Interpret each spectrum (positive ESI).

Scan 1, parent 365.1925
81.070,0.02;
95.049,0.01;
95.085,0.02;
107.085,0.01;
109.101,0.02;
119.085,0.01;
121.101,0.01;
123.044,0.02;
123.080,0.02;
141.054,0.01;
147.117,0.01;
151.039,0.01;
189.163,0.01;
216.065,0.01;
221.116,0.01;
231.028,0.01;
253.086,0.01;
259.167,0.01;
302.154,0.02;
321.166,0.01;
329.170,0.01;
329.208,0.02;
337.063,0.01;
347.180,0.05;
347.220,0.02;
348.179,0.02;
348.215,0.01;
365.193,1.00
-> Tentative composition C18H30NaO6+. Eluted at 4.2 min.
Peaks:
81.070 C6H9+
95.049 C6H7O+
95.085 C7H11+
107.085 C8H11+
109.101 C8H13+
119.085 C9H11+
123.044 C7H7O2+
123.080 C8H11O+
141.054 C7H9O3+
147.117 C11H15+
151.039 C8H7O3+
189.163 C14H21+
221.116 C13H17O3+
321.166 C16H26NaO5+
365.193 C18H30NaO6+ (precursor)

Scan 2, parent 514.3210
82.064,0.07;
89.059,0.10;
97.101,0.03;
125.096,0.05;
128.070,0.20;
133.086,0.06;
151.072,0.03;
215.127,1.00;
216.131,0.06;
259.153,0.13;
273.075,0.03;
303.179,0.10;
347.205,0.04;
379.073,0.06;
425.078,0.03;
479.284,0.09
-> Likely formula C23H44O11 ([M+NH4]+, ion C23H48NO11+). Eluted at 4.3 min.
Candidates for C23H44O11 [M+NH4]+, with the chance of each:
O=C(O)CCCCCCCC(=O)OCCOCCOCCOCCOCCOCCOCCO (in silico), p=15%
O=C(CCCCCCCC(=O)OCCOCCOCCOCCO)OCCOCCOCCO (in silico), p=7%
none of these, p=78%
Peaks:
89.059 C4H9O2+
125.096 C8H13O+
133.086 C6H13O3+
215.127 C11H19O4+
259.153 C13H23O5+
479.284 C23H43O10+

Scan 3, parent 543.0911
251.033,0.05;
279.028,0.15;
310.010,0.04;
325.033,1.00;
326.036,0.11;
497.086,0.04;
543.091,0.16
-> Tentative formulas, best first: C29H19O11+, score 0.87. Eluted at 4.2 min.

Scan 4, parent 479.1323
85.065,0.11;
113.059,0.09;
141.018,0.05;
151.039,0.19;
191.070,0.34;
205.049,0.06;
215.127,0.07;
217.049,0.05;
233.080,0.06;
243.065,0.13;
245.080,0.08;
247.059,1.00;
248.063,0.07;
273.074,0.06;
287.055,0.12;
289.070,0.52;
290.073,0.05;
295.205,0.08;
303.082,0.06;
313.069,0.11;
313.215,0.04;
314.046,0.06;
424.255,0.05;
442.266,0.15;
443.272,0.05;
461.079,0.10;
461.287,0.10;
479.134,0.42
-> Tentative formulas, best first: C26H23O9+, score 0.74. Under C26H23O9+: assigned ions: 313.069 C17H13O6+, 289.070 C15H13O6+, 287.055 C15H11O6+, 273.074 C15H13O5+, 247.059 C13H11O5+, 245.080 C14H13O4+, 243.065 C14H11O4+, 233.080 C13H13O4+, 217.049 C12H9O4+, 205.049 C11H9O4+, 191.070 C11H11O3+, 151.039 C8H7O3+, 141.018 C6H5O4+, 113.059 C6H9O2+, 85.065 C5H9O+. Eluted at 4.2 min.

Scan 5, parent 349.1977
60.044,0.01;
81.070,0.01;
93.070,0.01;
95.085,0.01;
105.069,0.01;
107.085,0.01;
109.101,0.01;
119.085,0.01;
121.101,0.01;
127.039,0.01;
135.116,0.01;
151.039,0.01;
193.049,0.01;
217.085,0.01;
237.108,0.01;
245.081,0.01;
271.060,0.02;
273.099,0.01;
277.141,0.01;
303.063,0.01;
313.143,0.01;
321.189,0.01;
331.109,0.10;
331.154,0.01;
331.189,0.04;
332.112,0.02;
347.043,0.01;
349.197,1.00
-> Tentative composition C18H30NaO5+. This scan alone may not settle the call. Eluted at 4.1 min.

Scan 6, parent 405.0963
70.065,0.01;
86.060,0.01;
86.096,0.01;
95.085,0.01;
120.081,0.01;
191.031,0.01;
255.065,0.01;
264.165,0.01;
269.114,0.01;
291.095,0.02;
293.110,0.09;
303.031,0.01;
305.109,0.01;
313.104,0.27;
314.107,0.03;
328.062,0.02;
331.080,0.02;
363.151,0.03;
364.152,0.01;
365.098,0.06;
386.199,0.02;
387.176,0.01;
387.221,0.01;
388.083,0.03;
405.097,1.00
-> Likely formula C18H22O7S ([M+Na]+, ion C18H22NaO7S+). This scan alone may not settle the call. Eluted at 4.2 min.
Candidates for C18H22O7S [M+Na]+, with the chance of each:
CC1CCCC(SCC(=O)O)CC(=O)c2c(O)cc(O)cc2CC(=O)O1 (in silico), p=14%
none of these, p=86%
Peaks:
191.031 C8H8NaO4+
269.114 C15H18NaO3+
303.031 C15H11O5S+
313.104 C16H18NaO5+
405.097 C18H22NaO7S+ (precursor)

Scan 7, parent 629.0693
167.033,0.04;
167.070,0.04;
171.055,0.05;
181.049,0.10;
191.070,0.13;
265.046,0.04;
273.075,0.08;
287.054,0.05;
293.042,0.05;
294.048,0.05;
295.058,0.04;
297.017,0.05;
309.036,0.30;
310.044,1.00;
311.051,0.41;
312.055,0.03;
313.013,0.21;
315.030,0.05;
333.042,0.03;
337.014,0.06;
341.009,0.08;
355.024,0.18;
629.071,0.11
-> Tentative composition C30H22NaO12S+. Eluted at 4.2 min.
Peaks:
167.070 C9H11O3+
181.049 C9H9O4+
191.070 C11H11O3+
273.075 C15H13O5+
287.054 C15H11O6+
337.014 C16H10NaO5S+
341.009 C15H10NaO6S+
629.071 C30H22NaO12S+ (precursor)

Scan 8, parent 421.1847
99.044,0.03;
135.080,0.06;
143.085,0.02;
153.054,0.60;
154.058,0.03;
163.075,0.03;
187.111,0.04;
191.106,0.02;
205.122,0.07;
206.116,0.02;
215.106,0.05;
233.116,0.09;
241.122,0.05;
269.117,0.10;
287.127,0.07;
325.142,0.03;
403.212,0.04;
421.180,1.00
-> Tentative formulas, best first: C22H29O8+, score 0.76. If right, neutral C22H28O8, [M+H]+. Under C22H29O8+: fragments: 325.142 C20H21O4+, 287.127 C17H19O4+, 269.117 C17H17O3+, 241.122 C16H17O2+, 233.116 C14H17O3+, 215.106 C14H15O2+, 205.122 C13H17O2+, 187.111 C13H15O+, 163.075 C10H11O2+, 153.054 C8H9O3+, 135.080 C9H11O+, 99.044 C5H7O2+. Eluted at 4.1 min.

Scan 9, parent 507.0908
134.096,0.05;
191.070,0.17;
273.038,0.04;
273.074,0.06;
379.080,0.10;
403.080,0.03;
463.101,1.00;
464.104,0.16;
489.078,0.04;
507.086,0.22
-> Tentative composition C26H19O11+. Eluted at 4.2 min.
Peaks:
191.070 C11H11O3+
273.038 C14H9O6+
273.074 C15H13O5+
379.080 C21H15O7+
463.101 C25H19O9+
507.086 C26H19O11+ (precursor)

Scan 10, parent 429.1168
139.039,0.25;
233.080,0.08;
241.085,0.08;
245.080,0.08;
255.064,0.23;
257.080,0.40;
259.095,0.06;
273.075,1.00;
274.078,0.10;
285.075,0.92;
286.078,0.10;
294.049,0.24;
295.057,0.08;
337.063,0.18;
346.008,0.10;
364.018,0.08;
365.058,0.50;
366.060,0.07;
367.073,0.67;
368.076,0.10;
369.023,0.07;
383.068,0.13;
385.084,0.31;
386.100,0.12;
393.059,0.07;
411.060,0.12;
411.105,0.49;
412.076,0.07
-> Likely formula C22H20O9 ([M+H]+, ion C22H21O9+). Eluted at 4.2 min.
Peaks:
139.039 C7H7O3+
233.080 C13H13O4+
241.085 C15H13O3+
245.080 C14H13O4+
255.064 C15H11O4+
257.080 C15H13O4+
259.095 C15H15O4+
273.075 C15H13O5+
285.075 C16H13O5+
386.100 C20H18O8+•
411.105 C22H19O8+

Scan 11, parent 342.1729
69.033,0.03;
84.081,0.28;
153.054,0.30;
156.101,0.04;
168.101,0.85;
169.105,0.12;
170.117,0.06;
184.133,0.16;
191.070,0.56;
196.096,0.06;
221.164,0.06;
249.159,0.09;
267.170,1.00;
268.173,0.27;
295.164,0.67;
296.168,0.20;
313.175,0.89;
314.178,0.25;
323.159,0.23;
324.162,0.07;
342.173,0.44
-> Low-mass fragments fit 170.117 C9H16NO2+, 153.054 C8H9O3+, 84.081 C5H10N+. Commonly read as 84.081 (lysine or pipecolate immonium), though other structures fit. Eluted at 4.2 min.

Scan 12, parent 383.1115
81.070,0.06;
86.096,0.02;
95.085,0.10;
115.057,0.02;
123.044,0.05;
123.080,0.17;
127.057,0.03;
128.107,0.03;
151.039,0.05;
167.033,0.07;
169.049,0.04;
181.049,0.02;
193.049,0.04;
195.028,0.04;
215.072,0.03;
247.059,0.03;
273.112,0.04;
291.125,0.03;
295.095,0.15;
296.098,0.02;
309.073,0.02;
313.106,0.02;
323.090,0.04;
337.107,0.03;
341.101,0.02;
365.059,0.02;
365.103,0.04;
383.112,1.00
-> Precursor loses C2H2O to 341.101, CH2O2 to 337.107, C2H4O2 to 323.090. Low-mass fragments fit 169.049 C8H9O4+, 128.107 C7H14NO+, 123.080 C8H11O+, 123.044 C7H7O2+, 95.085 C7H11+, 86.096 C5H12N+, 81.070 C6H9+. Tentative formulas, best first: C13H23N2O9S+, score 0.40. Eluted at 4.1 min.

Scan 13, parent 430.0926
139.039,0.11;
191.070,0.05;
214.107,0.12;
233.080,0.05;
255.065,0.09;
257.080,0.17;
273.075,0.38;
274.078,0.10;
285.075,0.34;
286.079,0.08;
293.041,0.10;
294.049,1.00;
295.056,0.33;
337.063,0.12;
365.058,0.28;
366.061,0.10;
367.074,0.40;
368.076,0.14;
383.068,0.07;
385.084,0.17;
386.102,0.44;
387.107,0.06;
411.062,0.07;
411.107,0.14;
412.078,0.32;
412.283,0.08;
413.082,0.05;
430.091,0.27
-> Tentative composition C19H21NNaO7S+. Another ion of the same compound would help confirm this. Eluted at 4.1 min.
Peaks:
139.039 C7H7O3+
191.070 C11H11O3+
214.107 C10H16NO4+
285.075 C16H13O5+
293.041 C15H10NaO5+
294.049 C15H11NaO5+•
386.102 C18H21NNaO5S+
430.091 C19H21NNaO7S+ (precursor)

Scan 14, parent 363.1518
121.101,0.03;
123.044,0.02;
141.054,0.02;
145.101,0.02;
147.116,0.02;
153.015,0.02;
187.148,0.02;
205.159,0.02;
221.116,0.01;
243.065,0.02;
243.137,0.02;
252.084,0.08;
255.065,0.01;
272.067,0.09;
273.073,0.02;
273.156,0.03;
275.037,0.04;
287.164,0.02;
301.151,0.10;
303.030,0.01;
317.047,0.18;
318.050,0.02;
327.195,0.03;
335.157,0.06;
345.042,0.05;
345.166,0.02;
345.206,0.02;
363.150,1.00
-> Precursor loses CO to 335.157. Low-mass fragments fit 147.116 C11H15+, 145.101 C11H13+, 141.054 C7H9O3+, 123.044 C7H7O2+. Eluted at 4.2 min.

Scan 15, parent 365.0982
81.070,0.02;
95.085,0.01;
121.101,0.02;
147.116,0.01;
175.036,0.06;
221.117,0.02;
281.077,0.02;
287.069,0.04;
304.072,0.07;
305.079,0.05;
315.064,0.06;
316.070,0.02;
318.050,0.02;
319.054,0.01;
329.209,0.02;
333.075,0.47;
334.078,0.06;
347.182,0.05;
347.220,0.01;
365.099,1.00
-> Tentative composition C19H18NaO6+. Eluted at 4.2 min.

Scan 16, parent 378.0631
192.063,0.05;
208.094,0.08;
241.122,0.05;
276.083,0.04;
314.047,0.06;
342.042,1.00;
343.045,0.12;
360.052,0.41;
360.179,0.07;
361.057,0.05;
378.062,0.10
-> Tentative composition C17H16NO7S+. Eluted at 4.2 min.
Peaks:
314.047 C16H12NO4S+
342.042 C17H12NO5S+
360.052 C17H14NO6S+
378.062 C17H16NO7S+ (precursor)

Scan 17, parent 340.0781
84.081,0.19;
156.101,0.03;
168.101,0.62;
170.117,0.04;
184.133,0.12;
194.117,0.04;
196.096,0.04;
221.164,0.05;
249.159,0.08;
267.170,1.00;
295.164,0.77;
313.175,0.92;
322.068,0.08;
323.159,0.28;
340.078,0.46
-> Composition C16H15NNaO6+; not identified further. Another ion of the same compound would help confirm this. Some main peaks are unassigned, so the spectrum may be mixed. Eluted at 4.2 min.

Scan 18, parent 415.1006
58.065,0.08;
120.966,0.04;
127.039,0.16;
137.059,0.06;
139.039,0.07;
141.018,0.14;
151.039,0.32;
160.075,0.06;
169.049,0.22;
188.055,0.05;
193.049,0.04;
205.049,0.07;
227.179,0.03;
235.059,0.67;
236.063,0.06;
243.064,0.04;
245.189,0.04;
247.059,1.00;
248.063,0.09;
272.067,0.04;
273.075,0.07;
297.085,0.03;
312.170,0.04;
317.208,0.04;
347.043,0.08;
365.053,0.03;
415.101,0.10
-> Likely formula C21H18O9 ([M+H]+, ion C21H19O9+). Eluted at 4.2 min.
Peaks:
127.039 C6H7O3+
137.059 C8H9O2+
139.039 C7H7O3+
141.018 C6H5O4+
151.039 C8H7O3+
169.049 C8H9O4+
193.049 C10H9O4+
205.049 C11H9O4+
235.059 C12H11O5+
243.064 C14H11O4+
247.059 C13H11O5+
273.075 C15H13O5+
415.101 C21H19O9+ (precursor)

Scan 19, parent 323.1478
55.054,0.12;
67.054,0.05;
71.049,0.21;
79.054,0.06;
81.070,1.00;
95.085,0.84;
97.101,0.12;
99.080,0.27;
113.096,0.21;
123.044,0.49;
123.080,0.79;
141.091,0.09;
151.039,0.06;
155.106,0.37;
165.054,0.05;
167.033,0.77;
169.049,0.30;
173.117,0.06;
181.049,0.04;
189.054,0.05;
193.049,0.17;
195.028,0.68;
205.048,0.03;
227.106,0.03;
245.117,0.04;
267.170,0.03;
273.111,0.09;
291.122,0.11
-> Tentatively COC1CCCC(C)OC(=O)Cc2cc(O)cc(O)c2C(=O)C1 (C17H22O6, [M+H]+). Eluted at 4.2 min.
Candidates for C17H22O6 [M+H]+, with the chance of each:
COC1CCCC(C)OC(=O)Cc2cc(O)cc(O)c2C(=O)C1, p=58%
COC1CCC(=O)c2c(O)cc(O)cc2CC(=O)OC(C)CC1, p=5%
none of these, p=37%
Peaks:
55.054 C4H7+
67.054 C5H7+
71.049 C4H7O+
79.054 C6H7+
81.070 C6H9+
95.085 C7H11+
97.101 C7H13+
99.080 C6H11O+
113.096 C7H13O+
123.044 C7H7O2+
123.080 C8H11O+
141.091 C8H13O2+
151.039 C8H7O3+
155.106 C9H15O2+
165.054 C9H9O3+
167.033 C8H7O4+
169.049 C8H9O4+
173.117 C9H17O3+
189.054 C11H9O3+
193.049 C10H9O4+
195.028 C9H7O5+
245.117 C15H17O3+
273.111 C16H17O4+
291.122 C16H19O5+

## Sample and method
Sample origin: Alternaria
MS platform: Q Exactive
Preparation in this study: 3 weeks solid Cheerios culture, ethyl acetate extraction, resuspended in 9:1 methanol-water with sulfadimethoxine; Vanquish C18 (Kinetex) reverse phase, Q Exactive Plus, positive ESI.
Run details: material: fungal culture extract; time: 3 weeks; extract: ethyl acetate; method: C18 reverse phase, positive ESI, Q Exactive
Title: Chemical and Genetic Fungal Diversity
